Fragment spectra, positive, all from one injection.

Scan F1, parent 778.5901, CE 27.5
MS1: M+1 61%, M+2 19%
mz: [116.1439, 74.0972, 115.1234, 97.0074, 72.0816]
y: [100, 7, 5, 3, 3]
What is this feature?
Fragments with one fitting formula: 116.1439 C7H18N+, 74.0972 C4H12N+. Formula: undetermined. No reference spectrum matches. Eluted at 10.6 min.

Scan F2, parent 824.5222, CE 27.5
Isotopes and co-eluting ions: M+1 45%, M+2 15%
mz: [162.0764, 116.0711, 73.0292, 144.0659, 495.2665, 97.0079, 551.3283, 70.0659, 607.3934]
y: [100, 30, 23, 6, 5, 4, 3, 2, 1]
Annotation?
Fragments with one fitting formula: 144.0659 C6H10NO3+, 116.0711 C5H10NO2+, 73.0292 C3H5O2+. Formula: undetermined. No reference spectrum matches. Eluted at 10.6 min.

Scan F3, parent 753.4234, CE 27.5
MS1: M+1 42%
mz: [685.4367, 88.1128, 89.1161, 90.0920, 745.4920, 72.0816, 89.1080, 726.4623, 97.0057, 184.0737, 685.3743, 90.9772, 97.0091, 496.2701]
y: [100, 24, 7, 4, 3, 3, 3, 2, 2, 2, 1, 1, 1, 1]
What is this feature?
Fragments with one fitting formula: 88.1128 C5H14N+. Candidate ion formulas, none certain: C44H57N4O7+, score 0.09. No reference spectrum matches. Eluted at 10.6 min.

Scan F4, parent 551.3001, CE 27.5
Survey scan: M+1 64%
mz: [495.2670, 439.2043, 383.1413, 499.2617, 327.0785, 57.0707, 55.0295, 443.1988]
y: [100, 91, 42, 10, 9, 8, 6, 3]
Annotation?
Fragments with one fitting formula: 55.0295 C2H3N2+. Candidate ion formulas, none certain: C32H40N4NaO3+, score 0.12. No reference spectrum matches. Eluted at 10.7 min.

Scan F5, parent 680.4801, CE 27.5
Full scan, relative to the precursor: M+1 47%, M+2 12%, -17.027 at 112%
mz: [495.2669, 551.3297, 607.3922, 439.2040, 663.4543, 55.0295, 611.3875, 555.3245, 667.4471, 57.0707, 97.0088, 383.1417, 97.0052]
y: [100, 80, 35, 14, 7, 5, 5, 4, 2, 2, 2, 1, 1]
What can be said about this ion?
[M+NH4]+ of C42H63O4P; best candidate, uncertain: Tris(2,4-di-tert-butylphenyl)phosphate, CC(C)(C)c1ccc(OP(=O)(Oc2ccc(C(C)(C)C)cc2C(C)(C)C)Oc2ccc(C(C)(C)C)cc2C(C)(C)C)c(C(C)(C)C)c1. Class: Organic phosphoric acids and derivatives. Eluted at 10.7 min.
Candidates for C42H63O4P [M+NH4]+, with the chance of each: 0.64 Tris(2,4-di-tert-butylphenyl)phosphate, CC(C)(C)c1ccc(OP(=O)(Oc2ccc(C(C)(C)C)cc2C(C)(C)C)Oc2ccc(C(C)(C)C)cc2C(C)(C)C)c(C(C)(C)C)c1; 0.36 other
Assigned peaks: m/z 663.4543 C42H64O4P+ loss of NH3; m/z 607.3922 C38H56O4P+ loss of C4H11N; m/z 551.3297 C34H48O4P+ loss of C8H19N; m/z 495.2669 C30H40O4P+ loss of C12H27N; m/z 439.2040 C26H32O4P+

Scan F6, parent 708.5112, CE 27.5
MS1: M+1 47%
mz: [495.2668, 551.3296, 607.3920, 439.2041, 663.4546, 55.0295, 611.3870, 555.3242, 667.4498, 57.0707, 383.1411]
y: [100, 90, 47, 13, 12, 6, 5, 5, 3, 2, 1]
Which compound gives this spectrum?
Mass differences fit C2H7N to 663.4546. Fragments with one fitting formula: 55.0295 C2H3N2+. Candidate ion formulas, none certain: C46H66N3O3+, score 0.50. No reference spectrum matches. Eluted at 10.7 min.

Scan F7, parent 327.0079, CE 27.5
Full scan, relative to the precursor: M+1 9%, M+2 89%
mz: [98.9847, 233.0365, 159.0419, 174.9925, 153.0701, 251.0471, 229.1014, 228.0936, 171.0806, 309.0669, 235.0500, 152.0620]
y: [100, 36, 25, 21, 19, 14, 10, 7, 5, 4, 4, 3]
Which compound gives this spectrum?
Tentative composition C9H19Cl3O4P+. Eluted at 10.7 min.

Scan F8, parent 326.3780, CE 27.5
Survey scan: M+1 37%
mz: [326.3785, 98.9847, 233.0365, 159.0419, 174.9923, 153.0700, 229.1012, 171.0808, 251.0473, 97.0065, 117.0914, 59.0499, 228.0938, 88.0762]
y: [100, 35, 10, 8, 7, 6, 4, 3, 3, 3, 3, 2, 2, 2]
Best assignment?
Tentative composition C22H48N+. This spectrum alone may not be enough to confirm it. Eluted at 10.7 min.

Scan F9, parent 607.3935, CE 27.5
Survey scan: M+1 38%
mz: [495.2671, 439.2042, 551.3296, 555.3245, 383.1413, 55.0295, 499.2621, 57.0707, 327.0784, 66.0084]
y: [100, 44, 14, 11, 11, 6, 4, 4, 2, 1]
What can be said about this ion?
Likely formula C38H55O4P ([M+H]+, ion C38H56O4P+). Class: Organic phosphoric acids and derivatives. Eluted at 10.7 min.
Candidates for C38H55O4P [M+H]+, with the chance of each: 0.16 CC(C)(C)c1ccc(OP(=O)(Oc2ccc(C(C)(C)C)cc2C(C)(C)C)Oc2ccc(C(C)(C)C)cc2C(C)(C)C)cc1 (in silico); 0.04 (2-tert-butylphenyl) bis(2,4-ditert-butylphenyl) phosphate, CC(C)(C)c1ccc(OP(=O)(Oc2ccccc2C(C)(C)C)Oc2ccc(C(C)(C)C)cc2C(C)(C)C)c(C(C)(C)C)c1; 0.80 other
Assigned peaks: m/z 551.3296 C34H48O4P+ loss of C4H8; m/z 495.2671 C30H40O4P+ loss of C8H16; m/z 439.2042 C26H32O4P+ loss of C12H24; m/z 383.1413 C22H24O4P+

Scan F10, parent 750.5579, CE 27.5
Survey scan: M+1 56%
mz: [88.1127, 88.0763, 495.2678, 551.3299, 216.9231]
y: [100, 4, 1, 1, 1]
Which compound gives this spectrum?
Candidate ion formulas, none certain: C49H72N3O3+, score 0.51. Top candidate: [M+H]+ of C49H71N3O3. Under C49H72N3O3+: fragment formulas: 88.1127 C5H14N+, 88.0763 C4H10NO+. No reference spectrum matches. Eluted at 10.7 min.

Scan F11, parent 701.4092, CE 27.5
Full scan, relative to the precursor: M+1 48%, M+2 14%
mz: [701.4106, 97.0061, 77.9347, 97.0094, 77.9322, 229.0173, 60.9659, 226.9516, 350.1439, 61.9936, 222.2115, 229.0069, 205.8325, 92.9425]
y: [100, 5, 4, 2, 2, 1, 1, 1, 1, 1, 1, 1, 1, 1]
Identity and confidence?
The ion is C42H63KO4P+. Another ion of the same compound would help confirm this. Eluted at 10.7 min.

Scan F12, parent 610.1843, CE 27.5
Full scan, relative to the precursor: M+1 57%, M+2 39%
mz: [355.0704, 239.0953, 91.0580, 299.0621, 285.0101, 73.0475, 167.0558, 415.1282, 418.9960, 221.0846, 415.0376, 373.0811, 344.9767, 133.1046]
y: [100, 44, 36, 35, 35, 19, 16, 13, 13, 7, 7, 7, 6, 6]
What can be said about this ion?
Likely siloxane background ion. Eluted at 10.8 min.

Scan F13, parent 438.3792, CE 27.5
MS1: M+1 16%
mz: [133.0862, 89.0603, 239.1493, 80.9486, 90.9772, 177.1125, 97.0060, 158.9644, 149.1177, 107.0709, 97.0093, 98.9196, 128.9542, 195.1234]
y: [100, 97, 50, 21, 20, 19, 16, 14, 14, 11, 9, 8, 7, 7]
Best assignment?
Likely formula C23H48O6 ([M+NH4]+, ion C23H52NO6+). Class: Organooxygen compounds. Eluted at 10.8 min.
Candidates for C23H48O6 [M+NH4]+, with the chance of each: 0.30 2-[2-[2-[2-(2-tridecoxyethoxy)ethoxy]ethoxy]ethoxy]ethanol, CCCCCCCCCCCCCOCCOCCOCCOCCOCCO; 0.07 CCCCCCCCCCCC(C)OCCOCCOCCOCCOCCO (in silico); 0.63 other
Assigned peaks: m/z 239.1493 C10H23O6+ loss of C13H29N; m/z 195.1234 C8H19O5+; m/z 149.1177 C7H17O3+; m/z 107.0709 C4H11O3+

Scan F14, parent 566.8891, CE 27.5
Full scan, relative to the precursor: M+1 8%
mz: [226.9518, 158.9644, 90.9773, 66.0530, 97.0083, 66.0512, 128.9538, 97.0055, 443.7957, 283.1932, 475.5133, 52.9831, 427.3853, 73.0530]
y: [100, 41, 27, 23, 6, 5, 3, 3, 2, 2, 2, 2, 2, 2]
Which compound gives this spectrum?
Likely inorganic or metal-containing ion. Eluted at 10.8 min.

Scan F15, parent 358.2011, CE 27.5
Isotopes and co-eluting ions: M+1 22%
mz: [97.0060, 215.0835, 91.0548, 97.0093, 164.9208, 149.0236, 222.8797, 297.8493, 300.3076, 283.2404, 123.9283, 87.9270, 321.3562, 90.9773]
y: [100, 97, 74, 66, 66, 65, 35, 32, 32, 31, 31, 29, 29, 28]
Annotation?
Fragments with one fitting formula: 91.0548 C7H7+. Formula: undetermined. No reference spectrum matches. Eluted at 10.8 min.

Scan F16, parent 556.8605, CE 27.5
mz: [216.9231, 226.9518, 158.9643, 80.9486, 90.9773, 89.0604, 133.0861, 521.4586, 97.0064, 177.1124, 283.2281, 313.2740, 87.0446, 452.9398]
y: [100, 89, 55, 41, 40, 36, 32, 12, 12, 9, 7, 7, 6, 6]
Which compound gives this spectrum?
Likely inorganic or metal-containing ion. The spectrum may be mixed. Eluted at 10.8 min.

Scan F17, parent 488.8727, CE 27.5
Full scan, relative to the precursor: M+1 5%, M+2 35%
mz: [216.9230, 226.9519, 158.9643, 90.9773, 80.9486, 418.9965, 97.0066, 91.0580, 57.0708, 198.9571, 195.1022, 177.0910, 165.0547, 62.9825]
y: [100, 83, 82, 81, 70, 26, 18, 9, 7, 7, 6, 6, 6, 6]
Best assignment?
Likely inorganic or metal-containing ion. Eluted at 10.8 min.

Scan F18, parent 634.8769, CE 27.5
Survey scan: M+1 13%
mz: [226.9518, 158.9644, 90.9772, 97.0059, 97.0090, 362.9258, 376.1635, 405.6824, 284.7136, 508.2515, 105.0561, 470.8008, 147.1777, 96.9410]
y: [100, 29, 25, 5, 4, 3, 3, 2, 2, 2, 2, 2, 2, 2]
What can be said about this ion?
Likely inorganic or metal-containing ion. Eluted at 10.8 min.

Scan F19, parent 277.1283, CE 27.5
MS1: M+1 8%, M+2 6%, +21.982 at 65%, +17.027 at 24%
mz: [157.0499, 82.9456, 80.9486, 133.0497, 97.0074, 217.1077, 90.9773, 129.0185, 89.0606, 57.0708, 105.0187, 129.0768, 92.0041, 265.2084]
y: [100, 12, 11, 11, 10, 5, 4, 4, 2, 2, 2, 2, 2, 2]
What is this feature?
[M+H]+ of C12H20O7, probably Triethyl citrate, CCOC(=O)CC(O)(CC(=O)OCC)C(=O)OCC. Class: Carboxylic acids and derivatives. Eluted at 10.9 min.
Candidates for C12H20O7 [M+H]+, with the chance of each: 0.87 Triethyl citrate, CCOC(=O)CC(O)(CC(=O)OCC)C(=O)OCC; 0.13 other
Assigned peaks: m/z 217.1077 C10H17O5+ loss of C2H4O2; m/z 157.0499 C7H9O4+ loss of C5H12O3; m/z 133.0497 C5H9O4+ loss of C7H12O3

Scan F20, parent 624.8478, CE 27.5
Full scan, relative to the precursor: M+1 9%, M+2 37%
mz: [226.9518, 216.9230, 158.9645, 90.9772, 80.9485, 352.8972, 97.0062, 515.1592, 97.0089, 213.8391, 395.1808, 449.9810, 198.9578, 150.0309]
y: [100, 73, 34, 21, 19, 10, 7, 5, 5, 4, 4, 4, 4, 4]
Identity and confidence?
Likely inorganic or metal-containing ion. Eluted at 10.9 min.

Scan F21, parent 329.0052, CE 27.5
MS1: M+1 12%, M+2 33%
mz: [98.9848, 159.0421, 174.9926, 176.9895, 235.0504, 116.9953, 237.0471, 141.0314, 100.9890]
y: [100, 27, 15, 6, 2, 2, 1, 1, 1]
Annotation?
Tentative composition C9H19Cl3O4P+. The selected precursor is its M+2 isotope peak. Eluted at 10.9 min.

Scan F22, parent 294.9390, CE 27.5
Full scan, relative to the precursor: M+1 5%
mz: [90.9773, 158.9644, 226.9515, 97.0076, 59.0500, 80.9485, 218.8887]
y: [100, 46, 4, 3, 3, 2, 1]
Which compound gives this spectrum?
Likely inorganic or metal-containing ion. Eluted at 10.9 min.

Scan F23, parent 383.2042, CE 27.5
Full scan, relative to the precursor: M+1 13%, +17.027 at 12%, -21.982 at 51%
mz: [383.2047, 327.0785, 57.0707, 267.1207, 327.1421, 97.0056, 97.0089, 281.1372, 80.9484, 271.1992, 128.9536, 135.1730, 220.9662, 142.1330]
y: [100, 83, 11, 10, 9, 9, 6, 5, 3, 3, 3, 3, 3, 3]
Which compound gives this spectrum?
The ion is C18H32NaO7+. Eluted at 10.9 min.

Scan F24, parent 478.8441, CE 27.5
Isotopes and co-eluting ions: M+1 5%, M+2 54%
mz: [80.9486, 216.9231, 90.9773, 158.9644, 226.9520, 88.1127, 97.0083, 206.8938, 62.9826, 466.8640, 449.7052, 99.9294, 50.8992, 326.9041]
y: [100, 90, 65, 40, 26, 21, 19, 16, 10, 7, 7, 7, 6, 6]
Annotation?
Likely inorganic or metal-containing ion. Eluted at 10.9 min.

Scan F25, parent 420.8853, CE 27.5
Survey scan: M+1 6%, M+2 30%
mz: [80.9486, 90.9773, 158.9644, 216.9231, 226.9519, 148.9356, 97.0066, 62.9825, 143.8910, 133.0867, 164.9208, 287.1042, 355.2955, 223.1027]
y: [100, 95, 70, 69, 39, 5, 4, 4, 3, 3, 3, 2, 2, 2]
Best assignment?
Likely inorganic or metal-containing ion. Eluted at 10.9 min.

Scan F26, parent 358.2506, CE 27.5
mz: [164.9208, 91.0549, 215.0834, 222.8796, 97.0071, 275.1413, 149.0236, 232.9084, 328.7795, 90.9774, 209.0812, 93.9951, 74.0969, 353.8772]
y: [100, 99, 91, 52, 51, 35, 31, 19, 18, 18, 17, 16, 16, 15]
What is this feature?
Fragments with one fitting formula: 91.0549 C7H7+, 74.0969 C4H12N+. Formula: undetermined. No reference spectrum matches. The spectrum may be mixed. Eluted at 11.0 min.

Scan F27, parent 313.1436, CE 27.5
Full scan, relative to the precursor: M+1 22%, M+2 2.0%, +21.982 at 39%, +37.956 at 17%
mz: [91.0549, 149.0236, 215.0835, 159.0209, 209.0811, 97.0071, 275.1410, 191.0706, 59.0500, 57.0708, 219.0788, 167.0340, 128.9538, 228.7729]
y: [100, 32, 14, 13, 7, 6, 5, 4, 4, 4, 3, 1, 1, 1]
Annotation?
[M+H]+ of C19H20O4; probably Benzyl butyl phthalate, CCCCOC(=O)c1ccccc1C(=O)OCc1ccccc1 or a near isomer. Class: Benzene and substituted derivatives. Eluted at 11.0 min.
Candidates for C19H20O4 [M+H]+, with the chance of each: 0.83 Benzyl butyl phthalate, CCCCOC(=O)c1ccccc1C(=O)OCc1ccccc1; 0.17 other
Assigned peaks: m/z 209.0811 C11H13O4+ loss of C8H8; m/z 191.0706 C11H11O3+ loss of C8H10O; m/z 149.0236 C8H5O3+ loss of C11H16O; m/z 91.0549 C7H7+; m/z 59.0500 C3H7O+; m/z 57.0708 C4H9+

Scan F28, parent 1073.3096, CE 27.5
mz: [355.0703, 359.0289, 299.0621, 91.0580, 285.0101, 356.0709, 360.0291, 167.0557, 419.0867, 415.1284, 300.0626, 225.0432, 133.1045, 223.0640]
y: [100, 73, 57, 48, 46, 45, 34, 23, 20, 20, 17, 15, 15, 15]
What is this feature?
Likely siloxane background ion. Eluted at 11.0 min.

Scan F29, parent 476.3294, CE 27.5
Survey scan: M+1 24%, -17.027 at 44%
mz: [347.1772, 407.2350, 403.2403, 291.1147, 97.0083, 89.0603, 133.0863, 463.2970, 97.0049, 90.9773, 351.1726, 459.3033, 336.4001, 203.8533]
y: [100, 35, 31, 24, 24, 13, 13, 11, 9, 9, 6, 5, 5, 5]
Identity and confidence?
Tentative composition C28H47NO3P+. Eluted at 11.0 min.

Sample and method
Species: Homo sapiens
Instrument: Thermo Q Exactive Orbitrap
Method: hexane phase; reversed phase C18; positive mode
Strain: TERT-hWA
Extract: hexane phase
Treatment: adipogenic differentiation cocktail
Time: day 19
Material: Adipocyte spheroids
Study: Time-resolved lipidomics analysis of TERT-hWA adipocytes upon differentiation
